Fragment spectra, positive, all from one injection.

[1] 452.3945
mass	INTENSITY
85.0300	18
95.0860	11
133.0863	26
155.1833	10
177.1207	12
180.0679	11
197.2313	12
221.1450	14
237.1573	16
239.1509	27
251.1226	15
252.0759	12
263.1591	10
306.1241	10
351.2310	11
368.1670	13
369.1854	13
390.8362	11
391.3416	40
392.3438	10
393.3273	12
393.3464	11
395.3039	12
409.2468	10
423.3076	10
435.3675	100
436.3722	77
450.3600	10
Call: The ion is C24H54NO6+. This scan alone may not settle the call. RT = 7.4 min

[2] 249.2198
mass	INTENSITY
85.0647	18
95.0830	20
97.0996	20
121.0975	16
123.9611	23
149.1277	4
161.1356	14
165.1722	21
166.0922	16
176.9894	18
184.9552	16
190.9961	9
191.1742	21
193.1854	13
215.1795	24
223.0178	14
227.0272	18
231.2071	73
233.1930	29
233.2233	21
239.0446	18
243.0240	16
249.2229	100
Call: Ion formula probably C17H29O+. This scan alone may not settle the call. Some main peaks are unassigned, so the spectrum may be mixed. RT = 7.4 min

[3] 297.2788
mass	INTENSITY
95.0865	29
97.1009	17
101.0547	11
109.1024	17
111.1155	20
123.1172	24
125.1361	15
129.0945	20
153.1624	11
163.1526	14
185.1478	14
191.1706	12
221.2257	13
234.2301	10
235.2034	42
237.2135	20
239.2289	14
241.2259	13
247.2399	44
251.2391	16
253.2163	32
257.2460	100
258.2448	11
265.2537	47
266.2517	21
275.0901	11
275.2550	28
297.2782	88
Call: Ion formula probably C19H37O2+. RT = 7.4 min.
Peak formulas, by exact mass: 95.0865 C7H11+; 97.1009 C7H13+; 111.1155 C8H15+ (loss of C11H22O2); 123.1172 C9H15+ (loss of C10H22O2); 153.1624 C11H21+ (loss of C8H16O2); 221.2257 C16H29+ (loss of C3H8O2); 235.2034 C16H27O+ (loss of C3H10O); 247.2399 C18H31+ (loss of CH6O2); 253.2163 C16H29O2+ (loss of C3H8); 257.2460 C16H33O2+ (loss of C3H4); 265.2537 C18H33O+ (loss of CH4O); 297.2782 C19H37O2+ precursor

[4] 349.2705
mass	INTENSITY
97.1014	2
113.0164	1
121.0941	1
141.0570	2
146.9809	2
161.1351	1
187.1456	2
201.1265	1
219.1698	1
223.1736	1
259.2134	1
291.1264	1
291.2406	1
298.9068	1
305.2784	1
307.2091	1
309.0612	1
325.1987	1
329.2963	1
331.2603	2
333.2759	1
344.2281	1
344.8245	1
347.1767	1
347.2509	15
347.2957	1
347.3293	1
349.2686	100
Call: Ion formula probably C20H38NaO3+. Another ion of the same compound would help confirm this. RT = 7.5 min

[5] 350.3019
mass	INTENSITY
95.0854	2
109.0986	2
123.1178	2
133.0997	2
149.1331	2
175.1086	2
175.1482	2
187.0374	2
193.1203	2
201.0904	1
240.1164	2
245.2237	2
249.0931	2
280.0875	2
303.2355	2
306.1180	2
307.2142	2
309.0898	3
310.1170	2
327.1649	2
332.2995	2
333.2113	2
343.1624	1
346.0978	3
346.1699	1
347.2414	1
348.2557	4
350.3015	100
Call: Ion formula probably C22H40NO2+. This scan alone may not settle the call. RT = 7.5 min

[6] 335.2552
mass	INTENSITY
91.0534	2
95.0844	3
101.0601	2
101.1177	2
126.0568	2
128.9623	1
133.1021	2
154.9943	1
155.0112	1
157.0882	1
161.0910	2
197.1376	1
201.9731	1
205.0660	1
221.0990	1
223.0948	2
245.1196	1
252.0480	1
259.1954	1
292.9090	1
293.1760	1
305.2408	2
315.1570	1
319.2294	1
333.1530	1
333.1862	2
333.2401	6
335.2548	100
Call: Ion formula probably C21H35O3+. This scan alone may not settle the call. RT = 7.5 min

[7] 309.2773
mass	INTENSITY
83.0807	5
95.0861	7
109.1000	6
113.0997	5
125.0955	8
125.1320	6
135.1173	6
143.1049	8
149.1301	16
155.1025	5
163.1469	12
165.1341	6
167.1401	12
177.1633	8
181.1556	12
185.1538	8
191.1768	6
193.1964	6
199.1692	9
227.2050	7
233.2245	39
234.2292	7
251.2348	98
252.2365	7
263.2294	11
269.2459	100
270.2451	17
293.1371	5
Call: C20H37O2+; most likely C20H36O2 as [M+H]+. No structure assigned. This scan alone may not settle the call. RT = 7.5 min.
Peak formulas, by exact mass: 95.0861 C7H11+; 109.1000 C8H13+; 125.0955 C8H13O+ (loss of C12H24O); 125.1320 C9H17+ (loss of C11H20O2); 135.1173 C10H15+ (loss of C10H22O2); 163.1469 C12H19+ (loss of C8H18O2); 177.1633 C13H21+ (loss of C7H16O2); 185.1538 C11H21O2+ (loss of C9H16); 193.1964 C14H25+ (loss of C6H12O2); 199.1692 C12H23O2+ (loss of C8H14); 233.2245 C17H29+ (loss of C3H8O2); 251.2348 C17H31O+ (loss of C3H6O); 269.2459 C17H33O2+ (loss of C3H4)

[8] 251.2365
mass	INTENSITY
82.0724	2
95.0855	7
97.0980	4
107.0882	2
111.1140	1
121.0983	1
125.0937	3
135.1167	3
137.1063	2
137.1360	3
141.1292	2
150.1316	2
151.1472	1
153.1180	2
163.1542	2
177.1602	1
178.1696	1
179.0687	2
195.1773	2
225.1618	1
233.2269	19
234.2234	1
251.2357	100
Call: C17H31O+; most likely C17H30O as [M+H]+. No structure assigned. RT = 7.5 min.
Peak formulas, by exact mass: 95.0855 C7H11+ (loss of C10H20O); 135.1167 C10H15+ (loss of C7H16O); 151.1472 C11H19+ (loss of C6H12O); 233.2269 C17H29+ (loss of H2O); 251.2357 C17H31O+ precursor

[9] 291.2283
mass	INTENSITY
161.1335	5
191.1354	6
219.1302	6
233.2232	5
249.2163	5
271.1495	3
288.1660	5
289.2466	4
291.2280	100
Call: The ion is C17H32NaO2+. Another ion of the same compound would help confirm this. RT = 7.5 min

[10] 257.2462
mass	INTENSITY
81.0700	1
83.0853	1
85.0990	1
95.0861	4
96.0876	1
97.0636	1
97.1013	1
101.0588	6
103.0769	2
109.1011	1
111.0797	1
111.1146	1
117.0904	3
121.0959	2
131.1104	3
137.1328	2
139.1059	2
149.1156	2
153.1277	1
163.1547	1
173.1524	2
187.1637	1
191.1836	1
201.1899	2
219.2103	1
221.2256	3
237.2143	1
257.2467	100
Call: The ion is C16H33O2+. RT = 7.5 min

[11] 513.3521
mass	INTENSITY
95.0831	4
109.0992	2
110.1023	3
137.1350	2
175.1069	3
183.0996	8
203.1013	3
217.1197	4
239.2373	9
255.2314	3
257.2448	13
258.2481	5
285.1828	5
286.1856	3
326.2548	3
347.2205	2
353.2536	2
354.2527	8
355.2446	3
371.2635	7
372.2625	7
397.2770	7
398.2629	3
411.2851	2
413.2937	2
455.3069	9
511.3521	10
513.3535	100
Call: Ion formula probably C30H50NaO5+. This scan alone may not settle the call. RT = 7.6 min

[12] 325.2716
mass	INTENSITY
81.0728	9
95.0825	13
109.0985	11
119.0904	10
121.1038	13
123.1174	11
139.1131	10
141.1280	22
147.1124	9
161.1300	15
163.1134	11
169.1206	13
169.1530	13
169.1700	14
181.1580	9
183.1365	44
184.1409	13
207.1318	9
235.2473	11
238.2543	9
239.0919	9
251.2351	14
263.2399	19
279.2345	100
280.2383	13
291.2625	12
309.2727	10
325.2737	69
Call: The ion is C20H37O3+. This scan alone may not settle the call. RT = 7.6 min

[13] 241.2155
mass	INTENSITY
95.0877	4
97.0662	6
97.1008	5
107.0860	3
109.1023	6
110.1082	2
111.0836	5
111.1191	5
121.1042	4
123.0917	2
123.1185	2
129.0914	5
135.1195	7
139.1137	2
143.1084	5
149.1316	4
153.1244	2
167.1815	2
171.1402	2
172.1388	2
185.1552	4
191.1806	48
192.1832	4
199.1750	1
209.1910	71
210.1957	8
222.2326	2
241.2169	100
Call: C15H29O2+; most likely C15H28O2 as [M+H]+. No structure assigned. This scan alone may not settle the call. RT = 7.6 min.
Peak formulas, by exact mass: 97.1008 C7H13+ (loss of C8H16O2); 107.0860 C8H11+ (loss of C7H18O2); 109.1023 C8H13+ (loss of C7H16O2); 129.0914 C7H13O2+ (loss of C8H16); 191.1806 C14H23+ (loss of CH6O2); 209.1910 C14H25O+ (loss of CH4O); 241.2169 C15H29O2+ precursor

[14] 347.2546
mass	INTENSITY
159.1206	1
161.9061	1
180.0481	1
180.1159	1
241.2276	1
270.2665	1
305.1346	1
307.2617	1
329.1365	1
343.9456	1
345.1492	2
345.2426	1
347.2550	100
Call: The ion is C20H36NaO3+. Another ion of the same compound would help confirm this. RT = 7.6 min

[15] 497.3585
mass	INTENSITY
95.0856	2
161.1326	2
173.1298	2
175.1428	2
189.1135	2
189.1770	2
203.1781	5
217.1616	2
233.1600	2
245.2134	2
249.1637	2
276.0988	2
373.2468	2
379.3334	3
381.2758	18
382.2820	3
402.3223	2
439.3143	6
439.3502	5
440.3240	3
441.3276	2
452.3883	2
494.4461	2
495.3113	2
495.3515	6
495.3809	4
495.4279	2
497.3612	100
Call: Small ions: 161.1326 C12H17+, 95.0856 C7H11+. RT = 7.6 min

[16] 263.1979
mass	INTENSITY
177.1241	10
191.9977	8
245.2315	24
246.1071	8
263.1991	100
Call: The ion is C15H28NaO2+. Another ion of the same compound would help confirm this. RT = 7.6 min

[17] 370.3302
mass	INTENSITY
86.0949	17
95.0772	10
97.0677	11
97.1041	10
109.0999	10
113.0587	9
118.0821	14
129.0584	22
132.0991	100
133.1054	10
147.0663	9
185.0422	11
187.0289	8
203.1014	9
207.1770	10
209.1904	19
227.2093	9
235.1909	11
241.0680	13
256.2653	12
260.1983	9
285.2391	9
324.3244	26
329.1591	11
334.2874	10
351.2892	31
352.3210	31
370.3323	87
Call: The ion is C22H44NO3+. RT = 7.6 min

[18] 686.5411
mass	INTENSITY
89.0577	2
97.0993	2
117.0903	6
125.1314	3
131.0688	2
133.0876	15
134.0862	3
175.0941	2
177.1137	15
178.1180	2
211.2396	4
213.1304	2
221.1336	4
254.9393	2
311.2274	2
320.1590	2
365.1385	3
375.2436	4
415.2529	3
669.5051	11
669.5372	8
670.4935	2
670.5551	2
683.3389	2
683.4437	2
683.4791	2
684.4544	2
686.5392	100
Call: Ion formula probably C35H76NO11+. RT = 7.6 min

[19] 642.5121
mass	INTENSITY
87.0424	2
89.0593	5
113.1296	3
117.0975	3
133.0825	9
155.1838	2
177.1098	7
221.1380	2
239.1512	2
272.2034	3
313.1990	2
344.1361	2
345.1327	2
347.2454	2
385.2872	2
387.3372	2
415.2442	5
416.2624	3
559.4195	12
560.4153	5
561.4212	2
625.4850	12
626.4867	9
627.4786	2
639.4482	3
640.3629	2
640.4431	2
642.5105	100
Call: Ion formula probably C33H72NO10+. RT = 7.6 min

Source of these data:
Organism: Homo sapiens
Instrument: maXis
Preparation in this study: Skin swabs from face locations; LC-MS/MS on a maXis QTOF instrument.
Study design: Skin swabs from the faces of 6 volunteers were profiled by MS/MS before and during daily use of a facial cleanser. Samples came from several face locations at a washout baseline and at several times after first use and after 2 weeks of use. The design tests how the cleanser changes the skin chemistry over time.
Sample metadata: material: facial skin swab; treatment: Colgate facial cleanser; time: day 14, 88 hours after use
Study: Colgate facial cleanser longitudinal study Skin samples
